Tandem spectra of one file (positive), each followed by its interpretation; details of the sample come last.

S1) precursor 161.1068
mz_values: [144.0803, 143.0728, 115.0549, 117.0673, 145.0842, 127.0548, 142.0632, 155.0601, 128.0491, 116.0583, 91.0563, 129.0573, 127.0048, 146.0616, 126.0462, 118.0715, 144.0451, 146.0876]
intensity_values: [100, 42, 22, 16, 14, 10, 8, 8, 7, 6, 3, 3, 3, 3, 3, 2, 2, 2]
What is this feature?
Likely Tryptamine, NCCc1c[nH]c2ccccc12 (C10H12N2, [M+H]+). Class: Indoles and derivatives. Retention 1.3 min.
Ranked candidates for C10H12N2 [M+H]+: Tryptamine, NCCc1c[nH]c2ccccc12: 0.82; something else: 0.18
Fragment ions: 115.0549: C9H7+ (CH6N2 lost); 143.0728: C10H9N+•; 144.0803: C10H10N+ (NH3 lost)

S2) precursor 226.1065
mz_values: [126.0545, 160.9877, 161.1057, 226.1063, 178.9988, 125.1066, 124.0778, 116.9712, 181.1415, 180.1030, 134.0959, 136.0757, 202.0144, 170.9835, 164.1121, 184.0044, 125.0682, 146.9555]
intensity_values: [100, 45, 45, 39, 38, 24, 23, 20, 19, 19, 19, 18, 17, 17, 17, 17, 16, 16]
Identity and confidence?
Ion C11H16NO4+, likely [M+H]+ of C11H15NO4; structure open. Much of the strong signal is not assigned to this ion. Retention 1.3 min.

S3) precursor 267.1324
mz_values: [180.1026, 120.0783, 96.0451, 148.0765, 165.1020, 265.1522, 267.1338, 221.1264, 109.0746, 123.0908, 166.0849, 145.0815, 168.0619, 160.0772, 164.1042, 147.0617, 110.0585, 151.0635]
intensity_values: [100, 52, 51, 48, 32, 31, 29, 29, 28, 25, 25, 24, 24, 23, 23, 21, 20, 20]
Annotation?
Neutral losses: CH2O2 to 221.1264. Ranked ion formulas (unconfirmed): C13H19N2O4+ (score 0.74, explains 51%). If right, neutral C13H18N2O4, [M+H]+. If C13H19N2O4+: assigned ions: 180.1026 C10H14NO2+, 165.1020 C9H13N2O+, 148.0765 C9H10NO+, 123.0908 C7H11N2+, 96.0451 C5H6NO+. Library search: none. Retention 1.4 min.

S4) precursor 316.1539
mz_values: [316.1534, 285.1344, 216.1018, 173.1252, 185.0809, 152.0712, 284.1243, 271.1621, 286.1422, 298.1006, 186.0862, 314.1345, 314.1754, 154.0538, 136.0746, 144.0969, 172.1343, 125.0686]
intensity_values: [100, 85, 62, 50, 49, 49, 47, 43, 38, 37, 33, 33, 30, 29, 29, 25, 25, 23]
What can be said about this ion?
Ion C18H22NO4+, likely [M+H]+ of C18H21NO4; structure open. Retention 1.4 min.

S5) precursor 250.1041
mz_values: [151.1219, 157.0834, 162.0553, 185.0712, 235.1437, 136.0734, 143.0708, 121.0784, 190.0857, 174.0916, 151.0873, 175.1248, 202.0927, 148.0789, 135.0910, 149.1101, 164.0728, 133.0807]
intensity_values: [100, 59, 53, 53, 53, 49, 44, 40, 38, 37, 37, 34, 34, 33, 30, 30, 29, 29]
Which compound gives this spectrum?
By mass alone: 143.0708 C7H11O3+. No formula scored well. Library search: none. Retention 1.6 min.

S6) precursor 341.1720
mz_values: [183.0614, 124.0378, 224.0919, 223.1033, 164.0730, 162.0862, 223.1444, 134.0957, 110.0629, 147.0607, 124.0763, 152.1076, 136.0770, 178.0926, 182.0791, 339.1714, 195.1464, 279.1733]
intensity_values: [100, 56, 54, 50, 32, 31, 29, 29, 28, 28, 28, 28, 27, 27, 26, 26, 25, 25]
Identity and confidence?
By mass alone: 152.1076 C9H14NO+, 134.0957 C9H12N+, 124.0763 C7H10NO+. No formula scored well. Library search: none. Retention 1.9 min.

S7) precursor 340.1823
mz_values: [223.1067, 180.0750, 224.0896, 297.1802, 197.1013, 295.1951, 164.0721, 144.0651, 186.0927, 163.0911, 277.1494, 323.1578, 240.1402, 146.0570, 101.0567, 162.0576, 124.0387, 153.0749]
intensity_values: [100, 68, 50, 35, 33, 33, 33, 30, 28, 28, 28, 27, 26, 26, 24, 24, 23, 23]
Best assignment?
Neutral losses: NH3 to 323.1578. By mass alone: 144.0651 C6H10NO3+. No formula scored well. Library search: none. Retention 2.1 min.

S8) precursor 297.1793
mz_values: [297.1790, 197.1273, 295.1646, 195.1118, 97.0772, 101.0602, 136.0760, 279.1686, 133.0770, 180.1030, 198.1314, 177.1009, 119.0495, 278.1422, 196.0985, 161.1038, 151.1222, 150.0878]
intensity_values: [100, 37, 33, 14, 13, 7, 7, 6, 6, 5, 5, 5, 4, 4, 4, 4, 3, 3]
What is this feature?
Ion formula probably C15H25N2O4+. Retention 2.2 min.
Fragment ions: 101.0602: C5H9O2+; 119.0495: C8H7O+; 136.0760: C8H10NO+; 151.1222: C9H15N2+; 177.1009: C10H13N2O+; 180.1030: C10H14NO2+; 195.1118: C10H15N2O2+; 196.0985: C13H12N2+•; 197.1273: C10H17N2O2+; 279.1686: C15H23N2O3+ (H2O lost); 297.1790: C15H25N2O4+ precursor

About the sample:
Species: Homo sapiens
MS platform: maXis
Material: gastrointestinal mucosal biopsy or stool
Method: aqueous extract, maXis
Study: Human dataset
Keywords: Human, Gastrointestinal tract
Repository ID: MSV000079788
